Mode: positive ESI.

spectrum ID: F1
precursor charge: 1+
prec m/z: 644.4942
81.0700|4
85.1014|16 "C6H13+"
87.0442|9 "C4H7O2+"
89.0598|100 "C4H9O2+"
97.1014|9 "C7H13+"
104.1070|8
111.1164|5 "C8H15+"
117.0913|8 "C6H13O2+"
131.0702|5 "C6H11O3+"
132.8304|4
133.0862|59 "C6H13O3+"
177.1115|21 "C8H17O4+"
247.1784|4
257.2483|6 "C16H33O2+"
434.7660|4
548.8865|4
Assignment: [M+NH4]+ of C32H66O11; a weak lead is CCCCCCCCCCCCOCCOCCOCCOCCOCCOCCOCCOCCOCCOCCO or something close to it. Class: Organooxygen compounds. Elutes at 651 s.
Ranked candidates for C32H66O11 [M+NH4]+: CCCCCCCCCCCCOCCOCCOCCOCCOCCOCCOCCOCCOCCOCCO, p=0.66; CC(C)CC(C)CC(CC(C)C)OCCOCCOCCOCCOCCOCCOCCOCCOCCOCCO, p=0.03; something else, p=0.31

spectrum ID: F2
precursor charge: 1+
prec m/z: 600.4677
85.1013|13 "C6H13+"
87.0438|7 "C4H7O2+"
89.0597|100 "C4H9O2+"
95.0854|6 "C7H11+"
97.1010|8 "C7H13+"
109.1017|5 "C8H13+"
111.0942|4
117.0911|8 "C6H13O2+"
133.0861|58 "C6H13O3+"
150.9843|4
177.1122|15 "C8H17O4+"
177.1271|5 "C12H17O+"
202.2502|4
225.0429|5
241.8698|5
448.6535|7
562.8394|5
597.9937|6
Assignment: Likely Polidocanol, CCCCCCCCCCCCOCCOCCOCCOCCOCCOCCOCCOCCOCCO or a close isomer (C30H62O10, [M+NH4]+). Class: Organooxygen compounds. Elutes at 653 s.
Ranked candidates for C30H62O10 [M+NH4]+: Polidocanol, CCCCCCCCCCCCOCCOCCOCCOCCOCCOCCOCCOCCOCCO, p=0.84; something else, p=0.16

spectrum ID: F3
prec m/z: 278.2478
81.0701|92 "C6H9+"
93.0697|26 "C7H9+"
95.0856|95 "C7H11+"
107.0857|34 "C8H11+"
109.1012|66 "C8H13+"
121.1010|39 "C9H13+"
123.1171|33 "C9H15+"
133.1011|22 "C10H13+"
135.1169|35 "C10H15+"
137.1324|21 "C10H17+"
147.1167|20 "C11H15+"
149.1327|26 "C11H17+"
163.1481|34 "C12H19+"
173.1326|23
177.1640|20 "C13H21+"
243.2107|48 "C18H27+ loss of H2O + NH3"
261.2214|100 "C18H29O+ loss of NH3"
278.2470|65 "C18H32NO+ (precursor)"
Assignment: Probably FA 18:3 amide, C18H31NO, as [M+H]+. Elutes at 653 s.

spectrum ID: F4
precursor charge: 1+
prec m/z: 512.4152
85.1013|18 "C6H13+"
87.0441|4 "C4H7O2+"
89.0598|100 "C4H9O2+"
97.1011|3
99.1168|3
111.1168|3
117.0910|5 "C6H13O2+"
133.0859|56 "C6H13O3+"
177.1122|16 "C8H17O4+"
213.2209|2
221.1383|3
239.1490|3
256.2639|3
257.2477|7 "C16H33O2+"
283.2627|3
301.2737|4
327.2012|8 "C14H31O8+"
495.3895|14 "C26H55O8+ loss of NH3"
Assignment: Likely Dodecylheptaglycol, CCCCCCCCCCCCOCCOCCOCCOCCOCCOCCOCCO or a close isomer (C26H54O8, [M+NH4]+). Class: Organooxygen compounds. Elutes at 654 s.
Ranked candidates for C26H54O8 [M+NH4]+: Dodecylheptaglycol, CCCCCCCCCCCCOCCOCCOCCOCCOCCOCCOCCO, p=0.70; something else, p=0.30

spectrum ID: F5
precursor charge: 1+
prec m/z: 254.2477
81.0700|25 "C6H9+"
83.0856|53 "C6H11+"
95.0855|28 "C7H11+"
97.0649|15 "C6H9O+"
97.1012|42 "C7H13+"
100.0756|16 "C5H10NO+"
107.0856|17 "C8H11+"
109.1011|17 "C8H13+"
111.0805|14 "C7H11O+"
111.1169|14 "C8H15+"
114.0914|18 "C6H12NO+"
121.1012|22 "C9H13+"
123.1168|14 "C9H15+"
135.1168|26 "C10H15+"
149.1325|21
219.2108|44 "C16H27+ loss of H2O + NH3"
237.2213|31 "C16H29O+ loss of NH3"
254.2478|100 "C16H32NO+ (precursor)"
Assignment: Likely formula C16H31NO ([M+H]+, ion C16H32NO+). Class: Fatty Acyls. Elutes at 654 s.

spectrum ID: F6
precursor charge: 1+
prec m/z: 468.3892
85.1013|17 "C6H13+"
87.0441|2
89.0598|100
97.1011|4
99.1169|3
107.0703|3
111.1167|3
117.0911|3
133.0859|50
177.1122|16
195.1227|2
213.2213|2
239.1486|2
257.2475|7 "C16H33O2+"
283.1753|12 "C12H27O7+"
301.2742|3
451.3633|19 "C24H51O7+ loss of NH3"
Assignment: Likely formula C24H50O7 ([M+NH4]+, ion C24H54NO7+). Class: Organooxygen compounds. Elutes at 655 s.
Ranked candidates for C24H50O7 [M+NH4]+: Hexaethylene glycol monododecyl ether, CCCCCCCCCCCCOCCOCCOCCOCCOCCOCCO, p=0.38; CCCCCCCCCCC(C)OCCOCCOCCOCCOCCOCCO (in silico), p=0.05; something else, p=0.57

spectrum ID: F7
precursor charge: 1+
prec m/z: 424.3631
85.1013|17 "C6H13+"
89.0597|100
97.1012|3
99.1167|2
107.0703|3
111.1169|2
117.0909|2
133.0859|49
151.0965|4 "C6H15O4+"
177.1122|10
195.1226|3
239.1490|16 "C10H23O6+"
257.2477|4
301.2739|2
407.3369|22 "C22H47O6+ loss of NH3"
Assignment: Likely Laureth-5, CCCCCCCCCCCCOCCOCCOCCOCCOCCO or a close isomer (C22H46O6, [M+NH4]+). Class: Organooxygen compounds. Elutes at 655 s.
Ranked candidates for C22H46O6 [M+NH4]+: Laureth-5, CCCCCCCCCCCCOCCOCCOCCOCCOCCO, p=0.82; something else, p=0.18

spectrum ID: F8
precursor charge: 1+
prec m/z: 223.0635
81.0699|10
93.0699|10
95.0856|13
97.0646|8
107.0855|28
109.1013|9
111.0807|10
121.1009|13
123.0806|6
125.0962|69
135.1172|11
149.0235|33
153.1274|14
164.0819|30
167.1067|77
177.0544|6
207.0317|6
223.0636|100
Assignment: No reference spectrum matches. No formula scored well. Fragments with one fitting formula: 125.0962 C8H13O+, 111.0807 C7H11O+, 107.0855 C8H11+, 97.0646 C6H9O+, 95.0856 C7H11+, 93.0699 C7H9+, 81.0699 C6H9+. Elutes at 655 s.

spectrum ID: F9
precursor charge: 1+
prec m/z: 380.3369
85.1013|16 "C6H13+"
89.0597|100
97.1012|3
107.0702|7 "C4H11O3+"
133.0859|42
151.0965|6 "C6H15O4+"
177.1122|9
195.1227|32 "C8H19O5+"
257.2476|4
363.3106|35 "C20H43O5+ loss of NH3"
Assignment: Likely 3,6,9,12-Tetraoxatetracosan-1-ol, CCCCCCCCCCCCOCCOCCOCCOCCO or a close isomer (C20H42O5, [M+NH4]+). Class: Organooxygen compounds. Elutes at 655 s.
Ranked candidates for C20H42O5 [M+NH4]+: 3,6,9,12-Tetraoxatetracosan-1-ol, CCCCCCCCCCCCOCCOCCOCCOCCO, p=0.83; 2-[2-[2-[2-(3-methylundecoxy)ethoxy]ethoxy]ethoxy]ethanol, CCCCCCCCC(C)CCOCCOCCOCCOCCO, p=0.06; something else, p=0.11

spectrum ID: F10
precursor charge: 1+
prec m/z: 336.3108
81.0700|54 "C6H9+"
83.0856|35 "C6H11+"
85.1012|23 "C6H13+"
89.0597|100
93.0699|14 "C7H9+"
95.0855|57 "C7H11+"
97.1012|31 "C7H13+"
107.0855|13 "C8H11+"
109.1012|37 "C8H13+"
111.1168|12 "C8H15+"
121.1011|19 "C9H13+"
123.1167|19 "C9H15+"
133.0858|28
133.1011|15 "C10H13+"
135.1167|15 "C10H15+"
151.0965|64 "C6H15O4+"
301.2890|22
319.3014|31
Assignment: Likely Triethylene Glycol Monododecyl Ether, CCCCCCCCCCCCOCCOCCOCCO or a close isomer (C18H38O4, [M+NH4]+). Elutes at 656 s.
Ranked candidates for C18H38O4 [M+NH4]+: Triethylene Glycol Monododecyl Ether, CCCCCCCCCCCCOCCOCCOCCO, p=0.77; 2-[2-[2-(3-methylundecoxy)ethoxy]ethoxy]ethanol, CCCCCCCCC(C)CCOCCOCCOCCO, p=0.03; something else, p=0.20

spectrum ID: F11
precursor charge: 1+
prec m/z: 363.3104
85.1012|11 "C6H13+"
89.0598|61
95.0492|6 "C6H7O+"
97.1013|2
99.0804|2
107.0701|6 "C4H11O3+"
133.0858|24
135.1171|2
149.0236|4
151.0967|3
153.0701|6
177.1118|4
195.1224|11 "C8H19O5+"
233.0362|5
249.1261|3
251.0469|100
281.1542|3
348.0542|3
Assignment: The ion is C20H43O5+. Class: Organooxygen compounds. Elutes at 657 s.

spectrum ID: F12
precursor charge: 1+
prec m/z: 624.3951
81.0337|47 "C5H5O+"
81.0700|11 "C6H9+"
83.0858|7 "C6H11+"
85.1014|9 "C6H13+"
95.0855|19 "C7H11+"
97.0285|8 "C5H5O2+"
99.0441|5 "C5H7O2+"
109.0285|100 "C6H5O2+"
109.1012|9 "C8H13+"
123.1164|5 "C9H15+"
127.0390|65 "C6H7O3+"
139.0392|6 "C7H7O3+"
141.0552|5 "C7H9O3+"
169.0499|9 "C8H9O4+"
187.0603|5 "C8H11O5+"
229.0708|68 "C10H13O6+"
239.2369|18 "C16H31O+"
425.2891|26
Assignment: [M+NH4]+ of C30H54O12; a weak lead is CCCCCCCCCCCCCCCC(=O)OC1C(O)C(COC(C)=O)OC(OCC(O)C(O)CO)C1OC(C)=O or something close to it. Class: Saccharolipids. Elutes at 660 s.
Ranked candidates for C30H54O12 [M+NH4]+: CCCCCCCCCCCCCCCC(=O)OC1C(O)C(COC(C)=O)OC(OCC(O)C(O)CO)C1OC(C)=O, p=0.09; CCCCCCCCCCCCCCCC(=O)OC1C(OC(C)=O)C(CO)OC(OCC(O)C(O)CO)C1OC(C)=O (in silico), p=0.03; something else, p=0.88

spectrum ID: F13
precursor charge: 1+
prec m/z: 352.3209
81.0700|94 "C6H9+"
83.0857|18 "C6H11+"
93.0699|10 "C7H9+"
95.0855|100 "C7H11+"
97.1012|15 "C7H13+"
107.0855|8 "C8H11+"
109.1012|62 "C8H13+"
121.1012|12 "C9H13+"
123.1168|38 "C9H15+"
127.1116|8 "C8H15O+"
135.1168|9 "C10H15+"
137.1325|18 "C10H17+"
141.1274|13 "C9H17O+"
151.1482|7 "C11H19+"
161.1325|12 "C12H17+"
317.2838|15 "C22H37O+ loss of H2O + NH3"
335.2945|89 "C22H39O2+ loss of NH3"
352.3214|17 "C22H42NO2+ (precursor)"
Assignment: A weak lead: FA 22:3, C22H38O2, [M+NH4]+. Elutes at 661 s.

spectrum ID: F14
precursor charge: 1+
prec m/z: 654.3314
83.0494|7 "C5H7O+"
147.1169|12 "C11H15+"
239.0470|5 "C11H12O4P+"
337.0236|34 "C11H15O8P2+"
393.0864|18 "C15H23O8P2+"
413.0561|2
469.1183|11 "C21H27O8P2+"
525.1805|41 "C25H35O8P2+"
581.2430|100 "C29H43O8P2+ loss of C4H11N"
637.3055|81 "C33H51O8P2+ loss of NH3"
Assignment: Tentatively CC(C)(C)c1ccc(OP2(=O)OCC3(CO2)COP(=O)(Oc2ccc(C(C)(C)C)cc2C(C)(C)C)OC3)c(C(C)(C)C)c1 (C33H50O8P2, [M+NH4]+). Class: Organic phosphoric acids and derivatives. Elutes at 663 s.
Ranked candidates for C33H50O8P2 [M+NH4]+: CC(C)(C)c1ccc(OP2(=O)OCC3(CO2)COP(=O)(Oc2ccc(C(C)(C)C)cc2C(C)(C)C)OC3)c(C(C)(C)C)c1, p=0.66; something else, p=0.34

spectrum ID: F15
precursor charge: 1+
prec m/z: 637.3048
83.0493|12 "C5H7O+"
85.0763|4
147.1166|14 "C11H15+"
183.0945|3
239.0468|6 "C11H12O4P+"
295.1337|4
337.0242|52 "C11H15O8P2+"
393.0861|17 "C15H23O8P2+"
460.4934|3
469.1175|13 "C21H27O8P2+"
525.1793|52 "C25H35O8P2+"
581.2425|100 "C29H43O8P2+ loss of C4H8"
616.1299|3
637.3040|27 "C33H51O8P2+ (precursor)"
Assignment: Tentatively CC(C)(C)c1ccc(OP2(=O)OCC3(CO2)COP(=O)(Oc2ccc(C(C)(C)C)cc2C(C)(C)C)OC3)c(C(C)(C)C)c1 (C33H50O8P2, [M+H]+). Class: Organic phosphoric acids and derivatives. Elutes at 664 s.
Ranked candidates for C33H50O8P2 [M+H]+: CC(C)(C)c1ccc(OP2(=O)OCC3(CO2)COP(=O)(Oc2ccc(C(C)(C)C)cc2C(C)(C)C)OC3)c(C(C)(C)C)c1, p=0.65; something else, p=0.35

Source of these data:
Source given for the study: environmental samples
Acquired on: Q Exactive
Preparation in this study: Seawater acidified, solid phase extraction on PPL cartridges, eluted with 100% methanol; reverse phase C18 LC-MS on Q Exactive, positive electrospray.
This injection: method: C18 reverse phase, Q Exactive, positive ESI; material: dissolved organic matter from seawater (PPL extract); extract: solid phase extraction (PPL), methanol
Data set: Lab ETNP 2017 and 2018
